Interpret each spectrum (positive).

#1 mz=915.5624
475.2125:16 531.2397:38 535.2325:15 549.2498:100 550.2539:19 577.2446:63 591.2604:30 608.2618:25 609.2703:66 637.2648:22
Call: Unassigned. RT = 10.4 min

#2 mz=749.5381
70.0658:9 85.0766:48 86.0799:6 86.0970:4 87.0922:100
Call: Small ions: 87.0922 C4H11N2+, 85.0766 C4H9N2+, 70.0658 C4H8N+. RT = 9.9 min

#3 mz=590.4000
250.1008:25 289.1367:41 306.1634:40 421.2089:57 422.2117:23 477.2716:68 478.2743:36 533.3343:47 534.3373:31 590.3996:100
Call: [M+H]+ of C33H56N4OS2; best candidate, uncertain: CCCCCCCCSc1nc(Nc2cc(C(C)(C)C)c(O)c(C(C)(C)C)c2)nc(SCCCCCCCC)n1. Likely class: Thioethers. The selected precursor is its M+1 isotope peak. RT = 10.0 min

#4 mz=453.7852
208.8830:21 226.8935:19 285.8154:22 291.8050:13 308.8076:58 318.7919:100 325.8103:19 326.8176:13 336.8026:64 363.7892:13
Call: Reads as inorganic or metal-containing ion. RT = 10.4 min

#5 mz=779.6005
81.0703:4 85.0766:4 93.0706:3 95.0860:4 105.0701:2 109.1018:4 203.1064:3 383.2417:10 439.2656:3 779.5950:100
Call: Small ions: 109.1018 C8H13+, 105.0701 C8H9+, 95.0860 C7H11+, 93.0706 C7H9+, 85.0766 C4H9N2+, 81.0703 C6H9+. RT = 10.2 min

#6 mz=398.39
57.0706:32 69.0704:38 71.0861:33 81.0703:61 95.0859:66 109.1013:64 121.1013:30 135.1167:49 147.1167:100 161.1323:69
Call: Small ions: 109.1013 C8H13+, 95.0859 C7H11+, 81.0703 C6H9+, 71.0861 C5H11+, 69.0704 C5H9+, 57.0706 C4H9+. RT = 10.3 min

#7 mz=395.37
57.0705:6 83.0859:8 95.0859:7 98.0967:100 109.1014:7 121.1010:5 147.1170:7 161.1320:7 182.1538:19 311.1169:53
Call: Small ions: 109.1014 C8H13+, 98.0967 C6H12N+, 95.0859 C7H11+, 83.0859 C6H11+, 57.0705 C4H9+. RT = 10.1 min

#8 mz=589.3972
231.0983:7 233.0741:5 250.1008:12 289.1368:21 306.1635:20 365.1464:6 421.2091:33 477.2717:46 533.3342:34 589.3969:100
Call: No annotation. RT = 9.9 min

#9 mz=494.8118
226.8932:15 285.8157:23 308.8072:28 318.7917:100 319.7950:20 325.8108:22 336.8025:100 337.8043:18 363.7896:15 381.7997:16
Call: Reads as inorganic or metal-containing ion. RT = 10.0 min

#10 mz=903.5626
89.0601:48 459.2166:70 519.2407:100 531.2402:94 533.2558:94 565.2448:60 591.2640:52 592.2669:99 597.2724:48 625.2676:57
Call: Small ions: 89.0601 C4H9O2+. Commonly read as 89.0601 (polyethylene glycol unit), though other structures fit. RT = 10.3 min

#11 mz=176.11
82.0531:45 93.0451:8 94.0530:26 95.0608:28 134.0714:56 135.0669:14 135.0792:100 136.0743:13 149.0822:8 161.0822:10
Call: Not annotated. RT = 10.5 min

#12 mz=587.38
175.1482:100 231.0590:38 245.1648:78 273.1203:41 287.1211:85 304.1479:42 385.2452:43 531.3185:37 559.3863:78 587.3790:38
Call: Unassigned. RT = 10.0 min

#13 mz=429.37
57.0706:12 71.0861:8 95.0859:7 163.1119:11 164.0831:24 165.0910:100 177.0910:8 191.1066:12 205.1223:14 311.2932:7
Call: Small ions: 163.1119 C11H15O+, 95.0859 C7H11+, 71.0861 C5H11+, 57.0706 C4H9+. RT = 10.5 min

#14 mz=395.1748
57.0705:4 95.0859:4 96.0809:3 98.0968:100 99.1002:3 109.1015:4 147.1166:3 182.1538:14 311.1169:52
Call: Small ions: 98.0968 C6H12N+. RT = 10.2 min

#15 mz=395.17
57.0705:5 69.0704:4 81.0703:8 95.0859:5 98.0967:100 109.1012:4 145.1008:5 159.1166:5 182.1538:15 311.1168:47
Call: Small ions: 98.0967 C6H12N+, 81.0703 C6H9+. RT = 10.3 min

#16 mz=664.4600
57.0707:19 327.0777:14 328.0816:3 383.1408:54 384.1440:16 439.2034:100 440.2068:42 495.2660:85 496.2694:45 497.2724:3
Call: [M+H]+ of C42H63O4P, probably Tris(2,4-di-tert-butylphenyl)phosphate, CC(C)(C)c1ccc(OP(=O)(Oc2ccc(C(C)(C)C)cc2C(C)(C)C)Oc2ccc(C(C)(C)C)cc2C(C)(C)C)c(C(C)(C)C)c1. The selected precursor is its M+1 isotope peak. RT = 9.9 min

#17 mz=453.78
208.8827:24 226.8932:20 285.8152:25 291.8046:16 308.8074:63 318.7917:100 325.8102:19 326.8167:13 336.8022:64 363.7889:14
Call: Reads as inorganic or metal-containing ion. RT = 10.3 min

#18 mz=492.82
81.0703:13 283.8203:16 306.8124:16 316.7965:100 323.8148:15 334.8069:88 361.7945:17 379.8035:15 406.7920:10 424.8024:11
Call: Reads as inorganic or metal-containing ion. RT = 10.5 min

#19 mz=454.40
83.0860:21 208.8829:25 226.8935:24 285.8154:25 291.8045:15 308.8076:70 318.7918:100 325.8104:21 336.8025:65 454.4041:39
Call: Small ions: 83.0860 C6H11+. RT = 10.0 min

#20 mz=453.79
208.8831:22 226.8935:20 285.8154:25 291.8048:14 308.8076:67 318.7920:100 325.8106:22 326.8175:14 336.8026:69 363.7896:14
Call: Reads as inorganic or metal-containing ion. RT = 10.4 min

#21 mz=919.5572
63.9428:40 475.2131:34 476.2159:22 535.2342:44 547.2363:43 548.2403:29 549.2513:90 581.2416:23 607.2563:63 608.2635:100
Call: Unknown. RT = 10.4 min

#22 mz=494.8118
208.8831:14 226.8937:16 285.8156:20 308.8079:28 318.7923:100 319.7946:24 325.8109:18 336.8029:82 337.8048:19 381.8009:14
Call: Reads as inorganic or metal-containing ion. RT = 10.4 min

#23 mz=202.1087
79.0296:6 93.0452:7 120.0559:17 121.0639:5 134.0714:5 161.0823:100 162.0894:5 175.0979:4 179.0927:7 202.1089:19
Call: Small ions: 161.0823 C8H9N4+, 134.0714 C7H8N3+, 120.0559 C6H6N3+, 93.0452 C5H5N2+, 79.0296 C4H3N2+. RT = 10.3 min

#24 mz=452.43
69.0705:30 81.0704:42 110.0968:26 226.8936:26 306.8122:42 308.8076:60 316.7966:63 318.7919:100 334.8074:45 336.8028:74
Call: Small ions: 110.0968 C7H12N+, 81.0704 C6H9+, 69.0705 C5H9+. RT = 10.5 min

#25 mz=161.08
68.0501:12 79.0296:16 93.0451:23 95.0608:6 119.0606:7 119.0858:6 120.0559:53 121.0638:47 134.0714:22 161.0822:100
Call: Small ions: 95.0608 C5H7N2+, 93.0451 C5H5N2+, 79.0296 C4H3N2+, 68.0501 C4H6N+. RT = 10.3 min

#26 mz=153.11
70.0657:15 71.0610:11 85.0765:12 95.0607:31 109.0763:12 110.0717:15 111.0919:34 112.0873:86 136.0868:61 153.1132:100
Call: Small ions: 85.0765 C4H9N2+, 71.0610 C3H7N2+, 70.0657 C4H8N+. Commonly read as 70.0657 (proline immonium), though other structures fit. RT = 10.5 min

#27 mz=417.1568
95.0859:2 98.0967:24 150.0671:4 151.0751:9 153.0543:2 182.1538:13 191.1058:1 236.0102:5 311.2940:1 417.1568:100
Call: Small ions: 98.0967 C6H12N+, 95.0859 C7H11+. RT = 10.3 min

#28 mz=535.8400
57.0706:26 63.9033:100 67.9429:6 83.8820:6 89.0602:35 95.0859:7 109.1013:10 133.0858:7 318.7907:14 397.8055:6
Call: Reads as inorganic or metal-containing ion. This scan alone may not settle the call. RT = 10.6 min

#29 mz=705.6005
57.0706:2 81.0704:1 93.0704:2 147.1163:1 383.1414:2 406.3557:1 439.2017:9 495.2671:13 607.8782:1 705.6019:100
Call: Small ions: 93.0704 C7H9+, 81.0704 C6H9+, 57.0706 C4H9+. RT = 10.1 min

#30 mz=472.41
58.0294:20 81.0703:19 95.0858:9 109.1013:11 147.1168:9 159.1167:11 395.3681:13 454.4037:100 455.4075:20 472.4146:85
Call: Small ions: 109.1013 C8H13+, 95.0858 C7H11+, 81.0703 C6H9+, 58.0294 C2H4NO+. RT = 10.3 min

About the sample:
Species: Euphorbiaceae
Acquired on: Q-Exactive Plus
Preparation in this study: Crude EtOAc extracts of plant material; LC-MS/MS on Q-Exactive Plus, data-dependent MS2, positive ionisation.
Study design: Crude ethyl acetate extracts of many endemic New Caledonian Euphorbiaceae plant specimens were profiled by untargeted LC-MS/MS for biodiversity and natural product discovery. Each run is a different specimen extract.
Material: plant crude extract
Extract: ethyl acetate
Setting: New Caledonia
Method: Q-Exactive Plus, ddMS2, positive mode
Dataset: New Caledonian Euphorbiaceae part2
